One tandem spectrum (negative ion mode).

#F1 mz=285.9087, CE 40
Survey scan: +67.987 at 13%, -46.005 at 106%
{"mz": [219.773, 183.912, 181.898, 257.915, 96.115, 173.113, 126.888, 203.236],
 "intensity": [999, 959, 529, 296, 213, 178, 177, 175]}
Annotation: Likely inorganic or metal-containing ion. It comes off at 4.6 min.

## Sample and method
Sample origin: Triticum aestivum
Acquired on: Thermo Q Exactive HF-X Orbitrap
Preparation in this study: Grains (100 mg) ground in liquid nitrogen, extracted with 80% methanol, diluted to 53% methanol. Hypersil Gold C18 column, 12-min gradient, Q Exactive HF-X, positive and negative polarity.
This injection: material: grain; strain: Zhoumai 22; extract: 80% methanol; method: negative polarity, C18; cultivar: ZM22
Project: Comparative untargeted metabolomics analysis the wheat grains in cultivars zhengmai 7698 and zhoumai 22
